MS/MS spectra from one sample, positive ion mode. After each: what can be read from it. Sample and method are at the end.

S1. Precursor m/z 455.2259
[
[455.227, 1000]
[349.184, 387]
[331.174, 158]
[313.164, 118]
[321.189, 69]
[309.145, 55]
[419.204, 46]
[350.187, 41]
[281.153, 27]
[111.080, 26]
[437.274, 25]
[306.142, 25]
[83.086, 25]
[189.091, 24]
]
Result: Ion C22H32N4NaO5+, likely [M+Na]+ of C22H32N4O5; structure open. RT = 254 s.
Chance of each structure for C22H32N4O5 [M+Na]+: 0.51 CC(C)CC1NC(=O)C(C)N(C)C(=O)CNC(=O)C(C(O)c2ccccc2)N(C)C1=O; 0.49 not listed
Annotated peaks: 83.086 = C6H11+; 111.080 = C7H11O+; 189.091 = C12H13O2+; 281.153 = C19H21O2+; 309.145 = C15H21N2O5+; 313.164 = C15H22N4NaO2+; 331.174 = C15H24N4NaO3+; 349.184 = C15H26N4NaO4+; 455.227 = C22H32N4NaO5+ precursor

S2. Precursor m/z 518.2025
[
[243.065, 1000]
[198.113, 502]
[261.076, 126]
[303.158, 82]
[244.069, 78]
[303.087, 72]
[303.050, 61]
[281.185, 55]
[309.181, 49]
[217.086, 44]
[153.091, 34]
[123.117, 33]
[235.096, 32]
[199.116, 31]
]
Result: Tentative composition C26H32NO10+. Another ion of the same compound would help confirm this. RT = 255 s.
Annotated peaks: 198.113 = C10H16NO3+; 217.086 = C13H13O3+; 243.065 = C14H11O4+; 261.076 = C14H13O5+; 303.050 = C15H11O7+; 303.087 = C16H15O6+; 303.158 = C18H23O4+

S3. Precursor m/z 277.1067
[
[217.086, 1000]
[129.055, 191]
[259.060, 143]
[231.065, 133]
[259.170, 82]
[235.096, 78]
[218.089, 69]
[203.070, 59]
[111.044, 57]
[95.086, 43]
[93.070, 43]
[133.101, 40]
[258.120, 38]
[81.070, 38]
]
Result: Ion C15H17O5+, likely [M+H]+ of C15H16O5; structure open. RT = 255 s.
Annotated peaks: 93.070 = C7H9+; 95.086 = C7H11+; 111.044 = C6H7O2+; 129.055 = C6H9O3+; 203.070 = C12H11O3+; 217.086 = C13H13O3+; 231.065 = C13H11O4+; 235.096 = C13H15O4+

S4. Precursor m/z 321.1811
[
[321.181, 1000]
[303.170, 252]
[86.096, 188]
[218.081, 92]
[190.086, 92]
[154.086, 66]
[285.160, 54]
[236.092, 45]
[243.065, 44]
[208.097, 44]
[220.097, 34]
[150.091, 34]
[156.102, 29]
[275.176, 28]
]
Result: Reads as metal adduct ion. RT = 255 s

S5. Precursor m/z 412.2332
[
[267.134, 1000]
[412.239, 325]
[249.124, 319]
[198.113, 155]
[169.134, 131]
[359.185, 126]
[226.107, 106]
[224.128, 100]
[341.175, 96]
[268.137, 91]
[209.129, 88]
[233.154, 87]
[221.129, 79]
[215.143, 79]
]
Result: Composition C21H34NO7+; not identified further. A better scan would help confirm this. Some main peaks are unassigned, so the spectrum may be mixed. RT = 256 s

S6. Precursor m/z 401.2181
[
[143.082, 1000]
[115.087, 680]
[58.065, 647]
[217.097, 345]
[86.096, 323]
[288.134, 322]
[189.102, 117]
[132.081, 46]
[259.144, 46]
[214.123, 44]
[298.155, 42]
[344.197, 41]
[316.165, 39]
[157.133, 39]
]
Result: Tentatively CC(C)CC1NC(=O)C(C)NC(=O)CNC(=O)C(=Cc2ccccc2)N(C)C1=O or a related isomer (C21H28N4O4, [M+H]+). RT = 256 s.
Chance of each structure for C21H28N4O4 [M+H]+: 0.20 CC(C)CC1NC(=O)C(C)NC(=O)CNC(=O)C(=Cc2ccccc2)N(C)C1=O; 0.03 CCC(C)C1NC(=O)C(C)NC(=O)CNC(=O)C(=Cc2ccccc2)N(C)C1=O (in silico); 0.77 not listed
Annotated peaks: 58.065 = C3H8N+; 86.096 = C5H12N+; 115.087 = C5H11N2O+; 132.081 = C9H10N+; 143.082 = C6H11N2O2+; 189.102 = C11H13N2O+; 214.123 = C14H16NO+; 217.097 = C12H13N2O2+; 259.144 = C15H19N2O2+; 288.134 = C15H18N3O3+; 298.155 = C17H20N3O2+; 344.197 = C19H26N3O3+

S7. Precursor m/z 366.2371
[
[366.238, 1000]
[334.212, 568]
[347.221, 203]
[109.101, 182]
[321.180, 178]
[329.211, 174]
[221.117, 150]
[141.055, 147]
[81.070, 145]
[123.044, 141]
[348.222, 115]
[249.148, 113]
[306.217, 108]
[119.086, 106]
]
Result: Ion C21H33O5+, likely [M+H]+ of C21H32O5; structure open. The selected precursor is its M+1 isotope peak. RT = 256 s

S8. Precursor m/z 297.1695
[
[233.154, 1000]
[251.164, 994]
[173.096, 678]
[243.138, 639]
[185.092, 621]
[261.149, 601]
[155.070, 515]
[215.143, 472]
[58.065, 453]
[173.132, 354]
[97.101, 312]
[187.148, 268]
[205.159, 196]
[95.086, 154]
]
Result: Ion C16H25O5+, likely [M+H]+ of C16H24O5; structure open. RT = 257 s.
Annotated peaks: 95.086 = C7H11+; 97.101 = C7H13+; 155.070 = C8H11O3+; 173.132 = C13H17+; 187.148 = C14H19+; 205.159 = C14H21O+; 215.143 = C15H19O+; 233.154 = C15H21O2+; 243.138 = C16H19O2+; 251.164 = C15H23O3+; 261.149 = C16H21O3+

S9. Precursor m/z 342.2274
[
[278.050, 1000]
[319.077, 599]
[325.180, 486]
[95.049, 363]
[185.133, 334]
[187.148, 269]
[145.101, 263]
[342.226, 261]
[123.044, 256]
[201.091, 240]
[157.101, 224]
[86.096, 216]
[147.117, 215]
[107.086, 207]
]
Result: Composition C18H32NO5+; not identified further. A better scan would help confirm this. RT = 257 s.
Annotated peaks: 95.049 = C6H7O+; 107.086 = C8H11+; 123.044 = C7H7O2+; 145.101 = C11H13+; 147.117 = C11H15+; 157.101 = C12H13+; 185.133 = C14H17+; 187.148 = C14H19+; 342.226 = C18H32NO5+ precursor

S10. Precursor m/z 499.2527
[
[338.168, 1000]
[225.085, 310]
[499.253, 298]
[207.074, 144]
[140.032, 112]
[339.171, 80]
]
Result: Tentative composition C24H36N4NaO6+. RT = 257 s.
Annotated peaks: 140.032 = C4H7NNaO3+; 207.074 = C8H12N2NaO3+; 225.085 = C8H14N2NaO4+; 338.168 = C14H25N3NaO5+; 499.253 = C24H36N4NaO6+ precursor

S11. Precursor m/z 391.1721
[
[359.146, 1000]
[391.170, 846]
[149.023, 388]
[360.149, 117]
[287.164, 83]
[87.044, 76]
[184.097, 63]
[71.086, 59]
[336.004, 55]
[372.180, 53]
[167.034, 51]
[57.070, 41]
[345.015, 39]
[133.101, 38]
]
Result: Losses from the precursor: CH4O to 359.146. Fragments with one fitting formula: 87.044 C4H7O2+, 71.086 C5H11+. Ranked ion formulas (unconfirmed): C17H31N2O4S2+ (73% of fragment height). RT = 258 s

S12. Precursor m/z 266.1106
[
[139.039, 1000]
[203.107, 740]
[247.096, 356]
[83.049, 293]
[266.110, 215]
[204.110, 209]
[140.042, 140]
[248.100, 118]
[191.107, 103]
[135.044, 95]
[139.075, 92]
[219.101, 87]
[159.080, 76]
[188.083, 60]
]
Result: Ion C14H17O5+, likely [M+H]+ of C14H16O5; structure open. The selected precursor is its M+1 isotope peak. RT = 258 s

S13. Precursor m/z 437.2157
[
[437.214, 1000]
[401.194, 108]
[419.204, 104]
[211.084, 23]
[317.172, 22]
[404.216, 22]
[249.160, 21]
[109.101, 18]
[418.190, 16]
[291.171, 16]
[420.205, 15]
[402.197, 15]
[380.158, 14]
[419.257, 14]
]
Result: Likely Tentoxin, CC(C)CC1NC(=O)C(C)N(C)C(=O)CNC(=O)C(=Cc2ccccc2)N(C)C1=O or a close isomer (C22H30N4O4, [M+Na]+). Another ion of the same compound would help confirm this. RT = 258 s.
Annotated peaks: 109.101 = C8H13+; 211.084 = C11H12N2NaO+; 249.160 = C14H21N2O2+; 291.171 = C16H23N2O3+; 317.172 = C17H26NaO4+; 380.158 = C19H23N3NaO4+; 419.204 = C22H28N4NaO3+; 437.214 = C22H30N4NaO4+ precursor

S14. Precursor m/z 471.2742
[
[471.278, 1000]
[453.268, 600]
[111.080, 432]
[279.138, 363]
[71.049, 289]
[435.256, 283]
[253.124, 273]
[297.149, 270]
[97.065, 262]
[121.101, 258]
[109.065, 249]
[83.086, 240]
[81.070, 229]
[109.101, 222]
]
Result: Fragments with one fitting formula: 121.101 C9H13+, 111.080 C7H11O+, 109.101 C8H13+, 109.065 C7H9O+, 97.065 C6H9O+, 83.086 C6H11+, 81.070 C6H9+, 71.049 C4H7O+. RT = 259 s

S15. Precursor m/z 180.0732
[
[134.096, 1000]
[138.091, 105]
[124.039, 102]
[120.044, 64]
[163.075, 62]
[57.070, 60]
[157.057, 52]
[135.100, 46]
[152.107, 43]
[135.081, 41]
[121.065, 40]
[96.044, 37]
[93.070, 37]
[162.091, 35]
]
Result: Fragments with one fitting formula: 134.096 C9H12N+, 57.070 C4H9+. RT = 261 s

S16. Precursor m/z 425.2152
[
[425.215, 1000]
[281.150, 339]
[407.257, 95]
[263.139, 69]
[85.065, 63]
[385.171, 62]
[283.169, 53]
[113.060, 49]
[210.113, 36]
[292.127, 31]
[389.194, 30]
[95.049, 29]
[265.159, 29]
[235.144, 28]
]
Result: Fragments with one fitting formula: 113.060 C6H9O2+, 95.049 C6H7O+, 85.065 C5H9O+. RT = 261 s

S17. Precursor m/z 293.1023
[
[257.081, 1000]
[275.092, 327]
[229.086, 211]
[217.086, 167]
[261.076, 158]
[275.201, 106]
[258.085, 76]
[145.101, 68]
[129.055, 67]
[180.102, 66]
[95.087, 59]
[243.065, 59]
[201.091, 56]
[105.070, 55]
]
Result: Tentatively Altenuene, COc1cc(O)c2c(c1)C1=CC(O)C(O)CC1(C)OC2=O or a related isomer (C15H16O6, [M+H]+). RT = 261 s.
Chance of each structure for C15H16O6 [M+H]+: 0.47 Altenuene, COc1cc(O)c2c(c1)C1=CC(O)C(O)CC1(C)OC2=O; 0.53 not listed
Annotated peaks: 105.070 = C8H9+; 129.055 = C6H9O3+; 145.101 = C11H13+; 201.091 = C13H13O2+; 217.086 = C13H13O3+; 229.086 = C14H13O3+; 243.065 = C14H11O4+; 257.081 = C15H13O4+; 261.076 = C14H13O5+; 275.092 = C15H15O5+

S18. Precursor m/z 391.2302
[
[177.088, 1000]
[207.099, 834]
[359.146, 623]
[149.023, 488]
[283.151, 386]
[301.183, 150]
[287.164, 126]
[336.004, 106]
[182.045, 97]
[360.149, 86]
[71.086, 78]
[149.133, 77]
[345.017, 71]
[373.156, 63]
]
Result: Ion C15H31N6O6+, likely [M+H]+ of C15H30N6O6; structure open. A better scan would help confirm this. RT = 261 s.
Annotated peaks: 71.086 = C5H11+; 149.023 = C8H5O3+; 149.133 = C11H17+; 177.088 = C7H9N6+; 182.045 = C8H8NO4+; 207.099 = C8H11N6O+; 301.183 = C8H25N6O6+

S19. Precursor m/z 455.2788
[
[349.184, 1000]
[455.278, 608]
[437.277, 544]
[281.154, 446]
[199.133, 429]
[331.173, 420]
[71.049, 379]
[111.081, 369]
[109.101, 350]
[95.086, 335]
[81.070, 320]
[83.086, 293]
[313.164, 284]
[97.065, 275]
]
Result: Composition C28H39O5+; not identified further. A better scan would help confirm this. RT = 262 s.
Annotated peaks: 71.049 = C4H7O+; 81.070 = C6H9+; 83.086 = C6H11+; 95.086 = C7H11+; 97.065 = C6H9O+; 109.101 = C8H13+; 111.081 = C7H11O+; 199.133 = C11H19O3+; 281.154 = C19H21O2+; 455.278 = C28H39O5+ precursor

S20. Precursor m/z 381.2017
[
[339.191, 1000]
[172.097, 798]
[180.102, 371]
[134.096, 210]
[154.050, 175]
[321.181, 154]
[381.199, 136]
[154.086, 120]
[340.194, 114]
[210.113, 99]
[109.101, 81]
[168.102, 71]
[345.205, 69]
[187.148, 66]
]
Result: Tentative composition C19H29N2O6+. A better scan would help confirm this. RT = 262 s.
Annotated peaks: 109.101 = C8H13+; 134.096 = C9H12N+; 154.050 = C7H8NO3+; 154.086 = C8H12NO2+; 168.102 = C9H14NO2+; 172.097 = C8H14NO3+; 180.102 = C10H14NO2+; 187.148 = C14H19+; 210.113 = C11H16NO3+; 321.181 = C17H25N2O4+; 339.191 = C17H27N2O5+; 381.199 = C19H29N2O6+ precursor

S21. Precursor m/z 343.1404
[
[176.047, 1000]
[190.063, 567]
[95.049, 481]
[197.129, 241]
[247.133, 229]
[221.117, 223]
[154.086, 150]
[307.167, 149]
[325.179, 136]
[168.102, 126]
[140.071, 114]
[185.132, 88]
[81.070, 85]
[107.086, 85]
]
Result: Fragments with one fitting formula: 168.102 C9H14NO2+, 154.086 C8H12NO2+, 140.071 C7H10NO2+, 107.086 C8H11+, 95.049 C6H7O+, 81.070 C6H9+. Ranked ion formulas (unconfirmed): C17H19N4O4+ (91% of fragment height). RT = 263 s

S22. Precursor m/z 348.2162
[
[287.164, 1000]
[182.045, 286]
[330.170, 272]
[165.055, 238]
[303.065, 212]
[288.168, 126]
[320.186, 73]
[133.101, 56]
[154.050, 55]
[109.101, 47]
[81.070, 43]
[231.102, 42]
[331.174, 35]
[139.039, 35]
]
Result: Fragments with one fitting formula: 154.050 C7H8NO3+, 133.101 C10H13+. Ranked ion formulas (unconfirmed): C20H30NO4+ (69% of fragment height). RT = 263 s

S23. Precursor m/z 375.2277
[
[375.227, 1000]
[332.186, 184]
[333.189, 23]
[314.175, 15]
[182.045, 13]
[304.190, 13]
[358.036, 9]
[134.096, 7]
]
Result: Tentative composition C21H31N2O4+. Another ion of the same compound would help confirm this. RT = 263 s.
Annotated peaks: 182.045 = C8H8NO4+; 304.190 = C18H26NO3+; 314.175 = C19H24NO3+; 332.186 = C19H26NO4+; 375.227 = C21H31N2O4+ precursor

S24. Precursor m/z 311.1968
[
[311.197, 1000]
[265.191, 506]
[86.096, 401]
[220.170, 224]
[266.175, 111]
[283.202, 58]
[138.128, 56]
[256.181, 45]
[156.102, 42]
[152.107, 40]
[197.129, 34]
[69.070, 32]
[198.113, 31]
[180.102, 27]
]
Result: Tentative composition C16H27N2O4+. A better scan would help confirm this. RT = 263 s.
Annotated peaks: 69.070 = C5H9+; 86.096 = C5H12N+; 138.128 = C9H16N+; 152.107 = C9H14NO+; 156.102 = C8H14NO2+; 180.102 = C10H14NO2+; 197.129 = C10H17N2O2+; 198.113 = C10H16NO3+; 220.170 = C14H22NO+; 265.191 = C15H25N2O2+; 266.175 = C15H24NO3+; 283.202 = C15H27N2O3+; 311.197 = C16H27N2O4+ precursor

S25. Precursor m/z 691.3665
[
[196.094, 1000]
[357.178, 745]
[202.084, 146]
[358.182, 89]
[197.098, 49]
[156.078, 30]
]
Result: Tentative composition C36H52N4NaO8+. RT = 264 s.
Annotated peaks: 196.094 = C8H15NNaO3+; 202.084 = C10H13NNaO2+; 357.178 = C18H26N2NaO4+

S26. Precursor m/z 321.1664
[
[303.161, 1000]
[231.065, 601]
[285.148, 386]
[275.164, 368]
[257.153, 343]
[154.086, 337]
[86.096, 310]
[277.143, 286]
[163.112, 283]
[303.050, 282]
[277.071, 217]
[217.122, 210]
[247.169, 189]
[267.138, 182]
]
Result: Fragments with one fitting formula: 163.112 C11H15O+, 154.086 C8H12NO2+, 86.096 C5H12N+. Possible markers: 86.096 (leucine or isoleucine immonium). RT = 264 s

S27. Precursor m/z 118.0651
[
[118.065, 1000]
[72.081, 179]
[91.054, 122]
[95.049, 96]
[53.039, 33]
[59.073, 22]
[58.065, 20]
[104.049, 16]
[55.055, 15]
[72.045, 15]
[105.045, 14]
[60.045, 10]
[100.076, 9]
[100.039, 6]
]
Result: Tentative composition C8H8N+. RT = 264 s

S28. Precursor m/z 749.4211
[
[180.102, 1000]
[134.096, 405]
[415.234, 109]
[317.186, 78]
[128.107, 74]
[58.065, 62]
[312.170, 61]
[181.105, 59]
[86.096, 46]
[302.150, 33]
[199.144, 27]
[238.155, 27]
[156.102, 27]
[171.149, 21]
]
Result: Fragments with one fitting formula: 134.096 C9H12N+, 128.107 C7H14NO+, 58.065 C3H8N+. RT = 264 s

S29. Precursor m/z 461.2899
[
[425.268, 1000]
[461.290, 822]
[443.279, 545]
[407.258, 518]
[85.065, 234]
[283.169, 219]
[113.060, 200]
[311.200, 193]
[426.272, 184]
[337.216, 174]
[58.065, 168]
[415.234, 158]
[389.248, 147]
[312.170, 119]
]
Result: Ion C27H41O6+, likely [M+H]+ of C27H40O6; structure open. RT = 264 s.
Annotated peaks: 85.065 = C5H9O+; 113.060 = C6H9O2+; 283.169 = C19H23O2+; 311.200 = C21H27O2+; 389.248 = C27H33O2+; 407.258 = C27H35O3+; 425.268 = C27H37O4+; 443.279 = C27H39O5+; 461.290 = C27H41O6+ precursor

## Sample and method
Organism or sample type: Alternaria
Acquired on: Q Exactive
Method: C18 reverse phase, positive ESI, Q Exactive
Extract: ethyl acetate
Time: 3 weeks
Material: fungal culture extract
Data set: Chemical and Genetic Fungal Diversity
